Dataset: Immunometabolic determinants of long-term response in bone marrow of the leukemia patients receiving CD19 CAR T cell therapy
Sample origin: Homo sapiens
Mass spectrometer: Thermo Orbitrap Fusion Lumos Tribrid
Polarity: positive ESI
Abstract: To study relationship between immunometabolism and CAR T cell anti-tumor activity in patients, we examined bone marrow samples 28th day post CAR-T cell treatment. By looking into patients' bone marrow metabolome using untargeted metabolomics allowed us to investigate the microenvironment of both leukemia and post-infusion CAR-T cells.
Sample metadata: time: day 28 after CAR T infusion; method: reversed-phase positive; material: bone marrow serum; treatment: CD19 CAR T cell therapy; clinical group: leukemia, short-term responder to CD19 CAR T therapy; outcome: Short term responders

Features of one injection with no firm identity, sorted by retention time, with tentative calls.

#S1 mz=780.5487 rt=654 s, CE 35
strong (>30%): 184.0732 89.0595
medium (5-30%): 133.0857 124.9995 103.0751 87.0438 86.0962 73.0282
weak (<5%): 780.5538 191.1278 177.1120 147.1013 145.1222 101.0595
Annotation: Ion formula probably C42H80NNaO8P+. Another ion of the same compound would help confirm this. The spectrum may be mixed.

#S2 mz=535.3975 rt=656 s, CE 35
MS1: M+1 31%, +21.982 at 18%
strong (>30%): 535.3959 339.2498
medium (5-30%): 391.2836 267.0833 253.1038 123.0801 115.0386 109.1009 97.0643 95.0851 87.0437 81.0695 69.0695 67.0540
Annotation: Low-mass fragments fit 123.0801 C8H11O+, 115.0386 C5H7O3+, 109.1009 C8H13+, 97.0643 C6H9O+, 95.0851 C7H11+, 87.0437 C4H7O2+, 81.0695 C6H9+, 69.0695 C5H9+.

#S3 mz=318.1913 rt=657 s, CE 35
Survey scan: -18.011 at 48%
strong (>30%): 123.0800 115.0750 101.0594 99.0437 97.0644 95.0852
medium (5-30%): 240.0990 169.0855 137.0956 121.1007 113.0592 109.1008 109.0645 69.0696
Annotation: Assigned ions: 123.0800 C8H11O+, 115.0750 C6H11O2+, 101.0594 C5H9O2+, 99.0437 C5H7O2+, 97.0644 C6H9O+, 95.0852 C7H11+. Ion C15H28NO6+, likely [M+NH4]+ of C15H24O6; structure open.
Chance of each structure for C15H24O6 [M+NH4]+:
  CC=COC1C(C2COC(C)(C)O2)OC2OC(C)(C)OC21 (11%)
  other (89%)

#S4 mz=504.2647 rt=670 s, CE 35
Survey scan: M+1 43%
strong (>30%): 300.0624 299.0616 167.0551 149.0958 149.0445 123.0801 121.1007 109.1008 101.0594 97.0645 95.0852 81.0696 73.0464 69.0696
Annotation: Low-mass fragments fit 149.0445 C5H9O5+, 123.0801 C8H11O+, 109.1008 C8H13+, 101.0594 C5H9O2+, 97.0645 C6H9O+, 95.0852 C7H11+, 81.0696 C6H9+, 69.0696 C5H9+.

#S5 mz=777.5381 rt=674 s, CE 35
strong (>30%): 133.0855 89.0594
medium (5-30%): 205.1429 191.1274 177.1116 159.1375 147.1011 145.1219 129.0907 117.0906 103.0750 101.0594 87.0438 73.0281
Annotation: Low-mass fragments fit 159.1375 C9H19O2+, 147.1011 C7H15O3+, 133.0855 C6H13O3+, 103.0750 C5H11O2+, 101.0594 C5H9O2+, 89.0594 C4H9O2+, 87.0438 C4H7O2+, 73.0281 C3H5O2+. The spectrum may be mixed.

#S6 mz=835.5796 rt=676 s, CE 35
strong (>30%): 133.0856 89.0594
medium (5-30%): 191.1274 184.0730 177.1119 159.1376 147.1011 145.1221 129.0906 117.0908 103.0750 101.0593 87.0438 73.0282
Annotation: Low-mass fragments fit 159.1376 C9H19O2+, 147.1011 C7H15O3+, 133.0856 C6H13O3+, 103.0750 C5H11O2+, 101.0593 C5H9O2+, 89.0594 C4H9O2+, 87.0438 C4H7O2+, 73.0282 C3H5O2+. The spectrum may be mixed.

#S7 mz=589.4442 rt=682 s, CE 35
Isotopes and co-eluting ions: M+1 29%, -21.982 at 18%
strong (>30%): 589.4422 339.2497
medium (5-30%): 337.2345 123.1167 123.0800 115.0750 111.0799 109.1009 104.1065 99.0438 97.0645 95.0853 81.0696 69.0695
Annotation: Low-mass fragments fit 123.0800 C8H11O+, 115.0750 C6H11O2+, 111.0799 C7H11O+, 109.1009 C8H13+, 104.1065 C5H14NO+, 97.0645 C6H9O+, 95.0853 C7H11+, 81.0696 C6H9+.

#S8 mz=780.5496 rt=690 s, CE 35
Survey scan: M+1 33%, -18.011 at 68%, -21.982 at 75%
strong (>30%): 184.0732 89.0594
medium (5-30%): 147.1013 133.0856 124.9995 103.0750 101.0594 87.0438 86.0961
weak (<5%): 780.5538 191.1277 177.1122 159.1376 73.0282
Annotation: Ion formula probably C42H80NNaO8P+. Another ion of the same compound would help confirm this.

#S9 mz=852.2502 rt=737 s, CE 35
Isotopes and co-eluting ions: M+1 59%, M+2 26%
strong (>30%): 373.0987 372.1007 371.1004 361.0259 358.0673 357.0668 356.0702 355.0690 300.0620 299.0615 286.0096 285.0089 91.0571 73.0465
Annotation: Reads as siloxane background ion.

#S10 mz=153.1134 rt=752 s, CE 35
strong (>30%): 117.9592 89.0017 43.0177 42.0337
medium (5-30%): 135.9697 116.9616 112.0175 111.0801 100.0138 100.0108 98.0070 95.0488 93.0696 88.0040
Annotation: Low-mass fragments fit 111.0801 C7H11O+, 95.0488 C6H7O+, 93.0696 C7H9+, 42.0337 C2H4N+. The spectrum may be mixed.

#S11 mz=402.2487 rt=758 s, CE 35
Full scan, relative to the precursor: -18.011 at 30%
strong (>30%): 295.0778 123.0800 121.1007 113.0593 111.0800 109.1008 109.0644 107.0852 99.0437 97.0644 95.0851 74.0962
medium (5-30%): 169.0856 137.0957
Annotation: Fragment formulas: 123.0800 C8H11O+, 109.0644 C7H9O+, 97.0644 C6H9O+. Ion formula probably C20H36NO7+.

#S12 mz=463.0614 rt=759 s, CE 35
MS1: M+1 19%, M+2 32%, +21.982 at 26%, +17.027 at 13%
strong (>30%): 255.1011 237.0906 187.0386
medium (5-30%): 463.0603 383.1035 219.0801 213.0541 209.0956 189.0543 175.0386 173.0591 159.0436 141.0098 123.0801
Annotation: Ranked ion formulas (unconfirmed): C19H15N2O12+, score 0.20; C22H20ClO7S+, score 0.16. Low-mass fragments fit 123.0801 C8H11O+.

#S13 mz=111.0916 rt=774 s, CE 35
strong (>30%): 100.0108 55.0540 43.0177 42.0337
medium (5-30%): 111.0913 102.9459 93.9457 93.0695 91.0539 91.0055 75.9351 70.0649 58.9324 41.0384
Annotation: Fragments: 70.0649 C4H8N+, 55.0540 C4H7+, 42.0337 C2H4N+, 41.0384 C3H5+. Ion formula probably C6H11N2+. Some main peaks are unassigned, so the spectrum may be mixed. The spectrum may be mixed.

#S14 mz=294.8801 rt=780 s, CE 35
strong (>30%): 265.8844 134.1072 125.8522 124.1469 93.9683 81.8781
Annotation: Reads as inorganic or metal-containing ion.

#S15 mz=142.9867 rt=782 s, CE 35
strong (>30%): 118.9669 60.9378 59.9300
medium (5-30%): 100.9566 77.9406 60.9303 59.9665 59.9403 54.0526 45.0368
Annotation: Reads as inorganic or metal-containing ion. The spectrum may be mixed.
